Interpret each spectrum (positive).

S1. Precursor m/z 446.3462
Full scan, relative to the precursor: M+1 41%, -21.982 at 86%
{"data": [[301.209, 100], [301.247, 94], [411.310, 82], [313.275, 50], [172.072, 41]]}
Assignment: Tentative composition C24H48NO6+. RT = 0.8 min Energy setting: 25.

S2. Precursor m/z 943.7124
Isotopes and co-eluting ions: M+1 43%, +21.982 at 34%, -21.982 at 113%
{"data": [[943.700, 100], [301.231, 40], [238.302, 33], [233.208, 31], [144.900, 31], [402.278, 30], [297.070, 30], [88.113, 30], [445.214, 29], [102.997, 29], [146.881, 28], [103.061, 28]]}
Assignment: Tentative composition C59H100KO6+. This ion alone may not settle the call. RT = 0.8 min Energy setting: 25.

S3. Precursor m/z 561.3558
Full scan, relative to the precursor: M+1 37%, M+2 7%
{"data": [[462.267, 100, "C26H40NO4S+"], [480.276, 35, "C26H42NO5S+"], [337.251, 35, "C16H37N2O3S+"], [126.022, 20, "C2H8NO3S+"], [407.227, 14], [159.027, 14, "C10H7S+"], [185.959, 13], [495.835, 11], [310.966, 10], [498.283, 9], [319.242, 8, "C16H35N2O2S+"]]}
Assignment: Tentative composition C28H53N2O7S+. (p = 0.60). RT = 0.9 min Energy setting: 25.

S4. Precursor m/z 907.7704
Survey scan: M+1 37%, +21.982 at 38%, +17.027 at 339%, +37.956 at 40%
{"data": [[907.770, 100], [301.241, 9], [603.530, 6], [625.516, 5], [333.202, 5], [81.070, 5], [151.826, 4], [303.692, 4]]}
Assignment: Composition C57H104NaO6+; not identified further. This ion alone may not settle the call. RT = 0.8 min Energy setting: 25.

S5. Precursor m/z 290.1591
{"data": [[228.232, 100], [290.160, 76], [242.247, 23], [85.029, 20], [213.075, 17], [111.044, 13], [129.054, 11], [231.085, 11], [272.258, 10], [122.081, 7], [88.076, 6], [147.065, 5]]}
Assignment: Composition C13H24NO6+; not identified further. The spectrum may be mixed. RT = 1.3 min Energy setting: 25.

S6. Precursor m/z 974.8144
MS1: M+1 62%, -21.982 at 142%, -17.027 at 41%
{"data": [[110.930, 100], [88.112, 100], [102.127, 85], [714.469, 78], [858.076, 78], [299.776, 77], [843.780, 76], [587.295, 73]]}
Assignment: Tentative composition C63H108NO6+. Much of the strong signal is not assigned to this ion. RT = 0.9 min Energy setting: 25.

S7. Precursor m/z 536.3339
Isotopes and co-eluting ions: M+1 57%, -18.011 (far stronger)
{"data": [[184.073, 100, "C5H15NO4P+"], [104.107, 19, "C5H14NO+"], [102.128, 16, "C6H16N+"], [299.060, 9]]}
Assignment: Tentatively the lipid LPC 18:2;O (C26H50NO8P, [M+H]+). (p = 0.91). RT = 1.4 min Energy setting: 25.

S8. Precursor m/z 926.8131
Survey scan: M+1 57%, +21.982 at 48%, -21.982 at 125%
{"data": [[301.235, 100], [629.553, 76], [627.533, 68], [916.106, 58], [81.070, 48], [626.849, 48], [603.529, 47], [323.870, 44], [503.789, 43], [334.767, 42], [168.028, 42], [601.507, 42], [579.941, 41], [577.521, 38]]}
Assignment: Composition C59H108NO6+; not identified further. RT = 0.8 min Energy setting: 25.

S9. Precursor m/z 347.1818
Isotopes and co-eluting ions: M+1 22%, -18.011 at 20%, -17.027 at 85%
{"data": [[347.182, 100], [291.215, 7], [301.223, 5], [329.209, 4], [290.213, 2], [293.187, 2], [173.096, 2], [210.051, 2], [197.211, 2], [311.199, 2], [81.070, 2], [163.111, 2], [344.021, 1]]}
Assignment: Composition C15H32KO6+; not identified further. This ion alone may not settle the call. RT = 1.1 min Energy setting: 25.

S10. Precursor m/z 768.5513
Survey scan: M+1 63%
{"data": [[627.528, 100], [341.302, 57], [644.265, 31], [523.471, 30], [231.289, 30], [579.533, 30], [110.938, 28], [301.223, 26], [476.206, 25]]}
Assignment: Tentative composition C43H79NO8P+. RT = 0.7 min Energy setting: 25.

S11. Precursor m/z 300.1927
{"data": [[140.143, 100, "C9H18N+"], [300.192, 75, "precursor"], [263.732, 35], [89.060, 32], [133.086, 26], [283.174, 19], [164.028, 14], [227.803, 13], [177.113, 10], [169.133, 9, "C9H17N2O+"], [112.896, 8], [95.086, 7, "C7H11+"], [86.097, 7, "C5H12N+"], [226.025, 6], [150.197, 6], [81.900, 5]]}
Assignment: Tentative composition C14H26N3O4+. This scan alone may not settle the call. (p = 0.64) The spectrum may be mixed. RT = 1.1 min Energy setting: 25.

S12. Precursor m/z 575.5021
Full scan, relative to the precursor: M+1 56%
{"data": [[575.503, 100, "precursor"], [81.070, 27, "C6H9+"], [95.086, 24, "C7H11+"], [109.101, 16, "C8H13+"], [83.086, 15, "C6H11+"], [123.116, 12], [239.237, 10, "C16H31O+"], [231.291, 9], [85.101, 8, "C6H13+"], [468.089, 7], [110.929, 7], [311.759, 7], [97.101, 7, "C7H13+"], [252.109, 6], [173.801, 6]]}
Assignment: Tentative composition C37H67O4+. RT = 0.8 min Energy setting: 25.

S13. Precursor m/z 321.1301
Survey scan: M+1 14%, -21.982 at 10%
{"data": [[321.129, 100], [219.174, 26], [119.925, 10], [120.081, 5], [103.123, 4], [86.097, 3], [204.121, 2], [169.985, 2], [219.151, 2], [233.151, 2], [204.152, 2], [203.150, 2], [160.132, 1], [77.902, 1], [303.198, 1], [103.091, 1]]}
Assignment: By mass alone: 120.081 C8H10N+, 103.123 C5H15N2+, 86.097 C5H12N+. Possible markers: 120.081 (phenylalanine immonium). RT = 1.0 min Energy setting: 25.

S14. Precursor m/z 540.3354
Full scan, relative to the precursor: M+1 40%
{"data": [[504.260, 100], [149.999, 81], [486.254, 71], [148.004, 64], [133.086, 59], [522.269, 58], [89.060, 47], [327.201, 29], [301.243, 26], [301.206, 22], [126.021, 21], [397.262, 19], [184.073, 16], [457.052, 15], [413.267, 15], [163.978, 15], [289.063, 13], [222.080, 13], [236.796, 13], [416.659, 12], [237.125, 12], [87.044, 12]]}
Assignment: By mass alone: 89.060 C4H9O2+, 87.044 C4H7O2+. Possible markers: 89.060 (polyethylene glycol unit). RT = 0.9 min Energy setting: 25.

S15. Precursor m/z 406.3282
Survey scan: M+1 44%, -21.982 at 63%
{"data": [[360.324, 100, "C22H43NNaO+"], [406.329, 97, "precursor"], [128.869, 22], [293.164, 21], [391.273, 18], [300.217, 18]]}
Assignment: Tentative composition C23H45NNaO3+. (p = 0.55). RT = 0.9 min Energy setting: 25.
Possible structures for C23H45NO3 [M+Na]+ (probability): Serinolamide A, CCCCCCCCCCCCCC=CCCC(=O)N(C)C(CO)COC (26%); none of these (74%)

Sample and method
Instrument: Thermo Q Exactive Plus Orbitrap
Run details: run type: pooled QC; method: positive mode, reversed phase C18; material: Liver; chromatography: Reversed phase; ACQUITY UPLC CSH C18 (100 x 2.1mm,1.7um)
Study: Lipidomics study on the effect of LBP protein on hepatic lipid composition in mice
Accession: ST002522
